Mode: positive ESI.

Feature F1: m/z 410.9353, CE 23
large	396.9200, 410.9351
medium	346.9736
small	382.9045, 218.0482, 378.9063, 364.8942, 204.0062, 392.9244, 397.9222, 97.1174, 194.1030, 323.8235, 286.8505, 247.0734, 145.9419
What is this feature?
Reads as inorganic or metal-containing ion. Estimated probability 0.80. The spectrum may be mixed. tR 102 s.

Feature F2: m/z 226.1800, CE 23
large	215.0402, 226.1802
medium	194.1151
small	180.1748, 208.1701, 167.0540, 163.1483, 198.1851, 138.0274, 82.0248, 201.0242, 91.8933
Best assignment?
Best ion formula, uncertain: C13H24NO2+. This scan alone may not settle the call. tR 102 s.

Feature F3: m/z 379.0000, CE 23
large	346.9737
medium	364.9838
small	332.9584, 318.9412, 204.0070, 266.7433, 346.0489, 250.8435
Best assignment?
Reads as inorganic or metal-containing ion. Estimated probability 0.80. tR 103 s.

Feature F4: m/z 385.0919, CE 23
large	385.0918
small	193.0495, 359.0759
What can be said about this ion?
Best ion formula, uncertain: C20H17O8+. This scan alone may not settle the call. Estimated probability 0.85. tR 104 s.
Fragment ions: 385.0918: C20H17O8+ (precursor) | 359.0759: C18H15O8+ loss of C2H2 | 193.0495: C10H9O4+

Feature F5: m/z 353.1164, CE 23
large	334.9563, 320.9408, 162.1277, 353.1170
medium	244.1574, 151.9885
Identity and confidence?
Composition C16H21N2O5S+; not identified further. Another ion of the same compound would help confirm this. tR 104 s.

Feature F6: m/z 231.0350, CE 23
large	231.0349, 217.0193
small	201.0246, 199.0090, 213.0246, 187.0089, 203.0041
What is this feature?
Reads as metal adduct ion. Estimated probability 0.51. tR 105 s.

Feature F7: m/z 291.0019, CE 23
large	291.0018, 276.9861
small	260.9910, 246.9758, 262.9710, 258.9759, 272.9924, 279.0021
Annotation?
Reads as inorganic or metal-containing ion. Estimated probability 0.80. tR 105 s.

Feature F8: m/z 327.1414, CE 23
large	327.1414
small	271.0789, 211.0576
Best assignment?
Best ion formula, uncertain: C14H24NaO7+. Estimated probability 0.60. tR 105 s.
Fragment ions: 327.1414: C14H24NaO7+ (precursor) | 271.0789: C10H16NaO7+ loss of C4H8 | 211.0576: C8H12NaO5+
Ranked candidates for C14H24O7 [M+Na]+: 5-butoxy-3-butoxycarbonyl-3-hydroxy-5-oxopentanoic acid, CCCCOC(=O)CC(O)(CC(=O)O)C(=O)OCCCC, p=0.08 | 1,3-Dibutyl citrate, CCCCOC(=O)CC(O)(CC(=O)OCCCC)C(=O)O, p=0.05 | none of these, p=0.87

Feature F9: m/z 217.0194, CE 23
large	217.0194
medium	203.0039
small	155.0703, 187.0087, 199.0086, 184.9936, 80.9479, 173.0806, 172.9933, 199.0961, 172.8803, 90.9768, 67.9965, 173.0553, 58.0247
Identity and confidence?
Precursor loses H2O to 199.0086, CH2O to 187.0087, CH4O to 184.9936. Candidate ion formulas, none certain: C8H10ClN2OS+, score 0.79; C7H10N2O2PS+, score 0.19. If right, neutral C8H9ClN2OS, [M+H]+. Under C8H10ClN2OS+: fragments: 203.0039 C7H8ClN2OS+, 199.0086 C8H8ClN2S+, 187.0087 C7H8ClN2S+, 184.9936 C7H6ClN2S+, 172.9933 C6H6ClN2S+. tR 105 s.

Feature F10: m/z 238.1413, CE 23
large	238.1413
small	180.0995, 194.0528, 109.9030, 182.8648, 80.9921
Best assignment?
Best ion formula, uncertain: C11H21NNaO3+. tR 105 s.

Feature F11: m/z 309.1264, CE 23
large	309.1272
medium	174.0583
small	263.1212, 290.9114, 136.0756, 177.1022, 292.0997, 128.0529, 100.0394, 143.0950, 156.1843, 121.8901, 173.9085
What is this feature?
Likely benzylpenilloic acid, CC1(C)SC(CNC(=O)Cc2ccccc2)NC1C(=O)O (C15H20N2O3S, [M+H]+). Estimated probability 0.73. tR 105 s.
Fragment ions: 309.1272: C15H21N2O3S+ (precursor) | 292.0997: C15H18NO3S+ loss of NH3 | 263.1212: C14H19N2OS+ loss of CH2O2 | 177.1022: C10H13N2O+ | 174.0583: C7H12NO2S+ (piece *CC1NC(C(=O)O)C(C)(C)S1) | 136.0756: C8H10NO+ (piece *NC(=O)Cc1ccccc1) | 128.0529: C6H10NS+
Ranked candidates for C15H20N2O3S [M+H]+: benzylpenilloic acid, CC1(C)SC(CNC(=O)Cc2ccccc2)NC1C(=O)O, p=0.73 | none of these, p=0.27

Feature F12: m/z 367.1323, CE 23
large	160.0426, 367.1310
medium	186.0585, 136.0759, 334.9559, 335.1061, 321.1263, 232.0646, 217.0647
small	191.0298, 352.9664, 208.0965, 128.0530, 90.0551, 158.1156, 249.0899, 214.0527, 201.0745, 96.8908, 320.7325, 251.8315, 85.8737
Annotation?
Likely COC(=O)C(NC(=O)Cc1ccccc1)C1NC(C(=O)O)C(C)(C)S1 (C17H22N2O5S, [M+H]+). Estimated probability 0.71. tR 106 s.
Fragment ions: 367.1310: C17H23N2O5S+ (precursor) | 335.1061: C16H19N2O4S+ loss of CH4O | 321.1263: C16H21N2O3S+ loss of CH2O2 | 249.0899: C9H17N2O4S+ (piece *NC(C(=O)OC)C1NC(C(=O)O)C(C)(C)S1) | 232.0646: C9H14NO4S+ (piece *C(C(=O)OC)C1NC(C(=O)O)C(C)(C)S1) | 214.0527: C9H12NO3S+ | 208.0965: C11H14NO3+ (piece *C(NC(=O)Cc1ccccc1)C(=O)OC) | 186.0585: C8H12NO2S+ | 160.0426: C6H10NO2S+ (piece *C1NC(C(=O)O)C(C)(C)S1) | 136.0759: C8H10NO+ (piece *NC(=O)Cc1ccccc1) | 128.0530: C6H10NS+ | 90.0551: C3H8NO2+
Ranked candidates for C17H22N2O5S [M+H]+: COC(=O)C(NC(=O)Cc1ccccc1)C1NC(C(=O)O)C(C)(C)S1, p=0.71 | none of these, p=0.29

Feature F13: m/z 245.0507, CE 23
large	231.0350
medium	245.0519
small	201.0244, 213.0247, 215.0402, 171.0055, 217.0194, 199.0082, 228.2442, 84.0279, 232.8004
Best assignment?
Candidate ion formulas, none certain: C9H14N2O2PS+, score 0.15. tR 106 s.

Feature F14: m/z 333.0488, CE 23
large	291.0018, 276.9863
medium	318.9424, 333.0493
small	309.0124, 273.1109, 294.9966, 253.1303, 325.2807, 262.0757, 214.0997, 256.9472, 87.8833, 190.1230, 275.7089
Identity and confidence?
Precursor loses C3H6 to 291.0018, C4H8 to 276.9863. tR 106 s.

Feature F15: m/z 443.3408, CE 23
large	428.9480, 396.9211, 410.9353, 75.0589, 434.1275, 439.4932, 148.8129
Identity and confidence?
Best ion formula, uncertain: C21H48NO8+. What was isolated is the M+1 isotope of that ion. tR 106 s.

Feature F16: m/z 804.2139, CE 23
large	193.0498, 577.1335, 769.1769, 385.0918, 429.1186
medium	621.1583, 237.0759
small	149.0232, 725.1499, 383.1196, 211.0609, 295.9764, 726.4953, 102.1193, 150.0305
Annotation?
C40H38NO17+; most likely C40H34O17 as [M+NH4]+. No structure assigned. Estimated probability 0.83. tR 106 s.
Fragment ions: 769.1769: C40H33O16+ loss of H2O + NH3 | 725.1499: C38H29O15+ loss of C2H9NO2 | 621.1583: C32H29O13+ | 577.1335: C30H25O12+ | 429.1186: C22H21O9+ | 385.0918: C20H17O8+ | 237.0759: C12H13O5+ | 211.0609: C10H11O5+ | 193.0498: C10H9O4+ | 149.0232: C8H5O3+
Ranked candidates for C40H34O17 [M+NH4]+: O=C(O)c1ccc(C(=O)OCCOC(=O)c2ccc(C(=O)OCCOC(=O)c3ccc(C(=O)OCCOC(=O)c4ccc(C(=O)OCCO)cc4)cc3)cc2)cc1, p=0.45 | none of these, p=0.55

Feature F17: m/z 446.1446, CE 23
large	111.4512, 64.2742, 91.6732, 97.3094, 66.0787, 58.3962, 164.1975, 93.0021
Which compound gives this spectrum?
Best ion formula, uncertain: C22H24NO9+. Another ion of the same compound would help confirm this. Much of the strong signal is not assigned to this ion. tR 106 s.

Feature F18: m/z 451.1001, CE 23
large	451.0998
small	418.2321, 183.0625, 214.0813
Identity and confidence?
Best ion formula, uncertain: C22H20NaO9+. Another ion of the same compound would help confirm this. tR 107 s.

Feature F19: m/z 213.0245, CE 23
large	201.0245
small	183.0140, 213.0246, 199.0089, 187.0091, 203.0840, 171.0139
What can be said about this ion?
Candidate ion formulas, none certain: C9H10ClN2S+, score 0.63; C6H13O4S2+, score 0.27. If right, neutral C9H9ClN2S, [M+H]+. tR 107 s.

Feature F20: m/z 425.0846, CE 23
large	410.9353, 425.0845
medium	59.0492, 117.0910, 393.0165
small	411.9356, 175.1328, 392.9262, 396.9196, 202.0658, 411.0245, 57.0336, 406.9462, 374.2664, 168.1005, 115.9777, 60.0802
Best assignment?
Reads as inorganic or metal-containing ion. This scan alone may not settle the call. Estimated probability 0.78. The spectrum may be mixed. tR 107 s.

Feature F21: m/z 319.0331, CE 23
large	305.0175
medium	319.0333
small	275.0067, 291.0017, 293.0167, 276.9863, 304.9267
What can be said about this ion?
Candidate ion formulas, none certain: C8H15O11S+, score 0.86. Under C8H15O11S+: fragments: 305.0175 C7H13O11S+, 291.0017 C6H11O11S+, 275.0067 C6H11O10S+. tR 107 s.

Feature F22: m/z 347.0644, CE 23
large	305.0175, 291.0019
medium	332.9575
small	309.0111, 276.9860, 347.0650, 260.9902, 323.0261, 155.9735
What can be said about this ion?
Precursor loses C3H6 to 305.0175, C4H8 to 291.0019. tR 107 s.

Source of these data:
Sample origin: Homo sapiens
Instrument: Thermo Orbitrap Exploris 240
Material: cultured fibroblast cells
Treatment: mock infection
Time: 48 hours post infection
Strain: HFF-hTERT fibroblasts
This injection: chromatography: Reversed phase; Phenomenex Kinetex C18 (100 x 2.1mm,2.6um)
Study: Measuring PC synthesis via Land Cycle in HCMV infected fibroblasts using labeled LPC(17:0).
